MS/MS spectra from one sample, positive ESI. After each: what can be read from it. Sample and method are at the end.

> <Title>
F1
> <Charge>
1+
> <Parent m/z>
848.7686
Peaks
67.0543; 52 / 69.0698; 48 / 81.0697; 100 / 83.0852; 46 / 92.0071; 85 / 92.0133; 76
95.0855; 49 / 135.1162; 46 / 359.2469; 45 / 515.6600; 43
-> Best ion formula, uncertain: C53H102NO6+. Observed at 1096 s. Collision energy 30.
Peak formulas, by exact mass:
135.1162 C10H15+
95.0855 C7H11+
83.0852 C6H11+
81.0697 C6H9+
69.0698 C5H9+
67.0543 C5H7+

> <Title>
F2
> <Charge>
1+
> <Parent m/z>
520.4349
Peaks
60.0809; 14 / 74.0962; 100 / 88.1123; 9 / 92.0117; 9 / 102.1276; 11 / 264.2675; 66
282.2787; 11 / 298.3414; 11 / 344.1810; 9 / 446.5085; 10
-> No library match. Formula candidates: C32H58NO4+, score 0.87. Assuming C32H58NO4+: main product ions: 282.2787 C18H36NO+, 264.2675 C18H34N+, 102.1276 C6H16N+, 88.1123 C5H14N+, 74.0962 C4H12N+, 60.0809 C3H10N+. Observed at 1097 s. Collision energy 30.

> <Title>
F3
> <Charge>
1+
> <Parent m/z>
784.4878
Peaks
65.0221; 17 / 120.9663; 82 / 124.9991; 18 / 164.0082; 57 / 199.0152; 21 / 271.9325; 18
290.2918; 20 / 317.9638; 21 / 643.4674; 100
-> A weak lead: PE 38:7, C43H72NO8P, [M+Na]+. Observed at 1101 s. Collision energy 30.
Peak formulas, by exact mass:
643.4674 C41H64NaO4+
164.0082 C2H8NNaO4P+

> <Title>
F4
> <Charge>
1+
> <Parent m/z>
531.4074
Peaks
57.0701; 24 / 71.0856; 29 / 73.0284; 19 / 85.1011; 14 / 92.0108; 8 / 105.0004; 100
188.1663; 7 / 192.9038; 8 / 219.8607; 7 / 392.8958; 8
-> Best ion formula, uncertain: C30H59O5S+. Likely class: Carboxylic acids and derivatives. Observed at 1111 s. Collision energy 30.
Peak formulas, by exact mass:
105.0004 C3H5O2S+
85.1011 C6H13+
73.0284 C3H5O2+
71.0856 C5H11+
57.0701 C4H9+
Chance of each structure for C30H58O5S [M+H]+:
Didodecyl 3,3'-sulphinylbispropionate, CCCCCCCCCCCCOC(=O)CC[S+]([O-])CCC(=O)OCCCCCCCCCCCC 28%
CCCCCCCCCCCCOC(=O)CCSCCC(=O)OCCCCCCCCCCCCO (in silico) 3%
something else 69%

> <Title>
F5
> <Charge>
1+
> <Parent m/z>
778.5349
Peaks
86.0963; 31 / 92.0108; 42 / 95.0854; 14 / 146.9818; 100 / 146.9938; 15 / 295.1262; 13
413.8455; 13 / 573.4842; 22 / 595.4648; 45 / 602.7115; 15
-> Probably PC 34:3, C42H78NO8P, as [M+Na]+. Observed at 1112 s. Collision energy 30.
Peak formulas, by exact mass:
573.4842 C35H66NaO4+
146.9818 C2H5NaO4P+
95.0854 C7H11+
92.0108 C3H3NNaO+
86.0963 C5H12N+

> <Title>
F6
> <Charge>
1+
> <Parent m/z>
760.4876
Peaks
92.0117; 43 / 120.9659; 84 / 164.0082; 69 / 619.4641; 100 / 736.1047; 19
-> Best ion formula, uncertain: C41H72NNaO8P+. Observed at 1115 s. Collision energy 30.

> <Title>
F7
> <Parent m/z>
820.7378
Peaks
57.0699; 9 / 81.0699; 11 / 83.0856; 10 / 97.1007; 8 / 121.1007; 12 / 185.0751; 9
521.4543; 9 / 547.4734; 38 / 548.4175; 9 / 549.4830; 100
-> Composition C51H98NO6+; not identified further. Observed at 1116 s. Collision energy 30.

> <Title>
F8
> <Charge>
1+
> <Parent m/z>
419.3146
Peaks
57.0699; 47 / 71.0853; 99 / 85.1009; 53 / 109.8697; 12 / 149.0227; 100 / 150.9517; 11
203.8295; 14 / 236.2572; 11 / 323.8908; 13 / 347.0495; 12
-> C26H43O4+; most likely C26H42O4 as [M+H]+. No structure assigned. Likely class: Benzene and substituted derivatives. Observed at 1117 s. Collision energy 30.
Peak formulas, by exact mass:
149.0227 C8H5O3+
85.1009 C6H13+
71.0853 C5H11+
57.0699 C4H9+
Chance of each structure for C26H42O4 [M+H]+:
Diisononyl phthalate, CC(C)CCCCCCOC(=O)c1ccccc1C(=O)OCCCCCCC(C)C 30%
Bis(3,5,5-trimethylhexyl) phthalate, CC(CCOC(=O)c1ccccc1C(=O)OCCC(C)CC(C)(C)C)CC(C)(C)C 5%
bis(2,4-dimethylheptyl) benzene-1,2-dicarboxylate, CCCC(C)CC(C)COC(=O)c1ccccc1C(=O)OCC(C)CC(C)CCC 3%
something else 62%

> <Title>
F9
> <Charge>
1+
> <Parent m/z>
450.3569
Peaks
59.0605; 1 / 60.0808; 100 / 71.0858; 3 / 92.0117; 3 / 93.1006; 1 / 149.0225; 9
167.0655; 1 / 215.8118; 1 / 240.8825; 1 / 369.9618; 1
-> Composition C27H48NO4+; not identified further. This scan alone may not settle the call. Observed at 1118 s. Collision energy 30.
Peak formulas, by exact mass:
149.0225 C8H5O3+
60.0808 C3H10N+

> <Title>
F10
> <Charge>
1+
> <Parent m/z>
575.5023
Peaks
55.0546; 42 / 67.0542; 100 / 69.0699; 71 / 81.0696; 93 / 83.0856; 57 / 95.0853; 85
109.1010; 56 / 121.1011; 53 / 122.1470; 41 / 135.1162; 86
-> C37H67O4+; most likely C37H68O5 as [M+H-H2O]+. No structure assigned. Observed at 1118 s. Collision energy 30.
Peak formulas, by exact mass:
135.1162 C10H15+
121.1011 C9H13+
109.1010 C8H13+
95.0853 C7H11+
83.0856 C6H11+
81.0696 C6H9+
69.0699 C5H9+
67.0542 C5H7+
55.0546 C4H7+

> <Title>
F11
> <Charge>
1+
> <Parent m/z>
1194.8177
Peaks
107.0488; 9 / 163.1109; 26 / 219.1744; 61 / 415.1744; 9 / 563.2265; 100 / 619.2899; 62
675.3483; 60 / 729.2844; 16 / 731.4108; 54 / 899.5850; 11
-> Best ion formula, uncertain: C73H112NO12+. Observed at 1120 s. Collision energy 30.

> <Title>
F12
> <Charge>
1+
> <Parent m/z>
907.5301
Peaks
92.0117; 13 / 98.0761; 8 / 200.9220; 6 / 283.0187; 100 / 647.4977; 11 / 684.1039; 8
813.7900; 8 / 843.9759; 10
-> C47H81NaO13P+; most likely C47H81O13P as [M+Na]+. No structure assigned. Likely class: Glycerophospholipids. Observed at 1123 s. Collision energy 30.
Peak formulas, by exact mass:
283.0187 C6H13NaO9P+

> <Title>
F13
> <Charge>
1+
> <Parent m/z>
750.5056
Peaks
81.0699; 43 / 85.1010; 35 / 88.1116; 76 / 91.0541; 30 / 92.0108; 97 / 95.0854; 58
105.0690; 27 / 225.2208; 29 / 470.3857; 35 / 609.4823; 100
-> Composition C42H73NO8P+; not identified further. Likely class: Glycerophospholipids. Observed at 1126 s. Collision energy 30.
Peak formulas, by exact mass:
225.2208 C15H29O+
105.0690 C8H9+
95.0854 C7H11+
91.0541 C7H7+
88.1116 C5H14N+
85.1010 C6H13+
81.0699 C6H9+

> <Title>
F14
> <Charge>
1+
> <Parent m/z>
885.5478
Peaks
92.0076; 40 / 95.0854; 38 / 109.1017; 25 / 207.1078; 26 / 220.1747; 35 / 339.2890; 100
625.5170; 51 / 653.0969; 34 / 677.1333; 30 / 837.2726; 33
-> C47H82O13P+; most likely C47H81O13P as [M+H]+. No structure assigned. Likely class: Glycerophospholipids. Observed at 1126 s. Collision energy 30.
Peak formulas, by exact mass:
339.2890 C21H39O3+
109.1017 C8H13+
95.0854 C7H11+

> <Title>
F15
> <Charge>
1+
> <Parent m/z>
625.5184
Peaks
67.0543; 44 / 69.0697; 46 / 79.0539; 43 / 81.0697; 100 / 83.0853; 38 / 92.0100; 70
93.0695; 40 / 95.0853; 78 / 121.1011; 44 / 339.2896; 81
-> Best ion formula, uncertain: C41H69O4+. Observed at 1127 s. Collision energy 30.
Peak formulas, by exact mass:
339.2896 C21H39O3+
121.1011 C9H13+
95.0853 C7H11+
93.0695 C7H9+
83.0853 C6H11+
81.0697 C6H9+
79.0539 C6H7+
69.0697 C5H9+
67.0543 C5H7+

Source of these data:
Organism: Mus musculus
MS platform: Thermo Q Exactive Orbitrap
Time: 96 h
Treatment: branched-chain fatty acid mix (iso-FA 16:0, iso-FA 17:0, anteiso-FA 17:0)
Strain: 3T3-L1
Genotype: wild type
Dose: 100 uM
Material: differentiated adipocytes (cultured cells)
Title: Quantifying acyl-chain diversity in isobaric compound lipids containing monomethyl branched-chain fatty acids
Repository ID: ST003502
